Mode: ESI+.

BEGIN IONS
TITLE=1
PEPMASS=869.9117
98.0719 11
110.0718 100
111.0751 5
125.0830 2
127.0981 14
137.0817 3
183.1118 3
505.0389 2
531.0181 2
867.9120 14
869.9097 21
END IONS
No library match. Formula: undetermined. By mass alone: 127.0981 C5H11N4+, 110.0718 C5H8N3+, 98.0719 C4H8N3+. Often a marker: 110.0718 (histidine immonium); isomers are possible. RT = 372 s

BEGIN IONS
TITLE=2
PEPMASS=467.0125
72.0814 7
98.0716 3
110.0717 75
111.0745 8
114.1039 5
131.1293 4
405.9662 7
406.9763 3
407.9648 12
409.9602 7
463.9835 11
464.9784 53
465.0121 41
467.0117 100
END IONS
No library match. Formula: undetermined. By mass alone: 131.1293 C5H15N4+, 110.0717 C5H8N3+, 72.0814 C4H10N+. Often a marker: 110.0717 (histidine immonium); isomers are possible. RT = 354 s

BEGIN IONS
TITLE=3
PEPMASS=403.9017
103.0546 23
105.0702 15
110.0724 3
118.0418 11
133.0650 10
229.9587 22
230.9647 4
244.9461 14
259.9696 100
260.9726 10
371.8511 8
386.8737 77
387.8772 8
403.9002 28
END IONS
Likely inorganic or metal-containing ion. RT = 363 s

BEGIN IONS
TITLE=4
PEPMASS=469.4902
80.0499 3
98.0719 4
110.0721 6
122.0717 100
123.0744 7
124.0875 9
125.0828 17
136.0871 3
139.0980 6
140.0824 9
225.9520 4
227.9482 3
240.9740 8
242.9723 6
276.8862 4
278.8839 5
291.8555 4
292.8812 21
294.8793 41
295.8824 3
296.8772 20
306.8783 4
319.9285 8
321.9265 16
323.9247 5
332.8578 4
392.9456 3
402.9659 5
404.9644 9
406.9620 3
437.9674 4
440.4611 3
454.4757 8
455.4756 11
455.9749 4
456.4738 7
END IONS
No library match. Formula: undetermined. By mass alone: 140.0824 C6H10N3O+, 139.0980 C6H11N4+, 125.0828 C5H9N4+, 124.0875 C6H10N3+, 122.0717 C6H8N3+. RT = 378 s

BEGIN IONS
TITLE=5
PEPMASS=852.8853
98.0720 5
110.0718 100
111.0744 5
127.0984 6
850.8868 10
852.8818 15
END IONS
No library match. Formula: undetermined. By mass alone: 127.0984 C5H11N4+, 110.0718 C5H8N3+, 98.0720 C4H8N3+. Often a marker: 110.0718 (histidine immonium); isomers are possible. RT = 443 s

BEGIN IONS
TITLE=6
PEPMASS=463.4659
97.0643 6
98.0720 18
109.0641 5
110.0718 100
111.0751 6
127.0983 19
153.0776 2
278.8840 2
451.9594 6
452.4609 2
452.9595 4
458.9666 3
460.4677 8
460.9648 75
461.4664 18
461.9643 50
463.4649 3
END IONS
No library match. Formula: undetermined. By mass alone: 127.0983 C5H11N4+, 110.0718 C5H8N3+, 98.0720 C4H8N3+. Often a marker: 110.0718 (histidine immonium); isomers are possible. RT = 407 s

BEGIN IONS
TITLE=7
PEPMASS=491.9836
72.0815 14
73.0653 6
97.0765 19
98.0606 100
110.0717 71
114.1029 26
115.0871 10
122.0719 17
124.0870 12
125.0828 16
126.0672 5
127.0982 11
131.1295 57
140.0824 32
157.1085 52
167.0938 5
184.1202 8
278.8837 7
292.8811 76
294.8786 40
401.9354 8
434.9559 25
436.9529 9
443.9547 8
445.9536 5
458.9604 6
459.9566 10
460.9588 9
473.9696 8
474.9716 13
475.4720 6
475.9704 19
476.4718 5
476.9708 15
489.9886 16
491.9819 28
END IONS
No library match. Formula: undetermined. By mass alone: 157.1085 C6H13N4O+, 140.0824 C6H10N3O+, 131.1295 C5H15N4+, 127.0982 C5H11N4+, 125.0828 C5H9N4+, 124.0870 C6H10N3+, 122.0719 C6H8N3+, 115.0871 C5H11N2O+, 114.1029 C5H12N3+, 110.0717 C5H8N3+, 98.0606 C5H8NO+, 97.0765 C5H9N2+, 73.0653 C4H9O+. Often a marker: 110.0717 (histidine immonium); isomers are possible. RT = 409 s

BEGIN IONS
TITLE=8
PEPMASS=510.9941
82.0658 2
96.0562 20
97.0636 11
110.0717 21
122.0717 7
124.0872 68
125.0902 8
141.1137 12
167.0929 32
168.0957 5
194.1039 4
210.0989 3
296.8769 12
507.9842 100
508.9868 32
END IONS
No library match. Formula: undetermined. By mass alone: 167.0929 C7H11N4O+, 141.1137 C6H13N4+, 124.0872 C6H10N3+, 122.0717 C6H8N3+, 110.0717 C5H8N3+, 96.0562 C4H6N3+. Often a marker: 110.0717 (histidine immonium); isomers are possible. RT = 342 s

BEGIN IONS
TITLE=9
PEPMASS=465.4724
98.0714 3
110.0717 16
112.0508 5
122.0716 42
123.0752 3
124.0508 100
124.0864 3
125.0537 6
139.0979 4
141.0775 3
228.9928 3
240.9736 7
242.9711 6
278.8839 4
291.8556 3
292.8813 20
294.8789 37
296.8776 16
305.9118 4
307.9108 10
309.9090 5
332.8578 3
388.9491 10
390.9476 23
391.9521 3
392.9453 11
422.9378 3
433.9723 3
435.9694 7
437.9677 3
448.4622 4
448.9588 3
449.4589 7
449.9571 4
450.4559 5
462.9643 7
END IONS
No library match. Formula: undetermined. By mass alone: 124.0508 C5H6N3O+, 122.0716 C6H8N3+, 110.0717 C5H8N3+. Often a marker: 110.0717 (histidine immonium); isomers are possible. RT = 384 s

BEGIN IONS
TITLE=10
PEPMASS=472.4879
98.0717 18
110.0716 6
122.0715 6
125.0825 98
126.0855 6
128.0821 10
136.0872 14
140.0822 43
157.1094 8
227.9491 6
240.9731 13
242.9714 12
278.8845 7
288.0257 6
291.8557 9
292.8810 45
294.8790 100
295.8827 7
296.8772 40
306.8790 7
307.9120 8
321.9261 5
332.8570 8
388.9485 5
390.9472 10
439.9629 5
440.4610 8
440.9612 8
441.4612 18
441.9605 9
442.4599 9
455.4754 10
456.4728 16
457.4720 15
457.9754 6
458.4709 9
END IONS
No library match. Formula: undetermined. By mass alone: 140.0822 C6H10N3O+, 136.0872 C7H10N3+, 128.0821 C5H10N3O+, 125.0825 C5H9N4+, 122.0715 C6H8N3+, 110.0716 C5H8N3+, 98.0717 C4H8N3+. RT = 375 s

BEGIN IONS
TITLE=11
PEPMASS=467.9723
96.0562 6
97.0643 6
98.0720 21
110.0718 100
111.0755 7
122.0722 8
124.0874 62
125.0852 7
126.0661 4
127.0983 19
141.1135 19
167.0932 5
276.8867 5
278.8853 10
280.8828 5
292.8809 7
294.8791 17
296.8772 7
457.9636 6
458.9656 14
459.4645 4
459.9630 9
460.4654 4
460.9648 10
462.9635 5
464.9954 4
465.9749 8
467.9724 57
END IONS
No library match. Formula: undetermined. By mass alone: 167.0932 C7H11N4O+, 141.1135 C6H13N4+, 127.0983 C5H11N4+, 124.0874 C6H10N3+, 110.0718 C5H8N3+, 96.0562 C4H6N3+. Often a marker: 110.0718 (histidine immonium); isomers are possible. RT = 404 s

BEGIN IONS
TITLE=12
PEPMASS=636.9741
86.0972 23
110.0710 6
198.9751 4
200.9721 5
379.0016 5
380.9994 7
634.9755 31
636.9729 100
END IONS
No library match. Formula: undetermined. By mass alone: 110.0710 C5H8N3+, 86.0972 C5H12N+. Often a marker: 110.0710 (histidine immonium), 86.0972 (leucine or isoleucine immonium); isomers are possible. RT = 406 s

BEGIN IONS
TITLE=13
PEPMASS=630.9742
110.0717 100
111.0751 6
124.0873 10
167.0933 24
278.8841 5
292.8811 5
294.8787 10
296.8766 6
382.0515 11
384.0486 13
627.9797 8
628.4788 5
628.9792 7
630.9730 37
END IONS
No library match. Formula: undetermined. By mass alone: 167.0933 C7H11N4O+, 124.0873 C6H10N3+, 110.0717 C5H8N3+. Often a marker: 110.0717 (histidine immonium); isomers are possible. RT = 423 s

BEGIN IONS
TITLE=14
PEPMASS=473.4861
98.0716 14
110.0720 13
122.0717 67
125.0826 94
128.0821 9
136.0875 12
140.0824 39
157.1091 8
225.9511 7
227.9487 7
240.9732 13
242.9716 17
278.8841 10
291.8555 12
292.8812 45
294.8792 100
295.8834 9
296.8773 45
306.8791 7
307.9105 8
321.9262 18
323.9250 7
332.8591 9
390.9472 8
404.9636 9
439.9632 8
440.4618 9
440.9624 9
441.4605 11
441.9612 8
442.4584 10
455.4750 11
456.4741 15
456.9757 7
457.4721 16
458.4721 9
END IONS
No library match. Formula: undetermined. Precursor loses H2O to 455.4750, CH4O to 441.4605. By mass alone: 157.1091 C6H13N4O+, 140.0824 C6H10N3O+, 136.0875 C7H10N3+, 128.0821 C5H10N3O+, 125.0826 C5H9N4+, 122.0717 C6H8N3+, 110.0720 C5H8N3+, 98.0716 C4H8N3+. RT = 376 s

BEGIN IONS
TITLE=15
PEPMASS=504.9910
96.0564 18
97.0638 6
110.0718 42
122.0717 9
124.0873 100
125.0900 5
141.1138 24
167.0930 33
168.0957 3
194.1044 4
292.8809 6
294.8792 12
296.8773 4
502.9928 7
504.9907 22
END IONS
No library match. Formula: undetermined. By mass alone: 167.0930 C7H11N4O+, 141.1138 C6H13N4+, 124.0873 C6H10N3+, 122.0717 C6H8N3+, 110.0718 C5H8N3+. Often a marker: 110.0718 (histidine immonium); isomers are possible. RT = 405 s

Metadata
Organism: Suberea (sponge)
Setting: Solomon Islands
Method: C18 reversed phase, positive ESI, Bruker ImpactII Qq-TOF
Extract: dichloromethane-methanol (1:1)
Material: frozen sponge tissue
Data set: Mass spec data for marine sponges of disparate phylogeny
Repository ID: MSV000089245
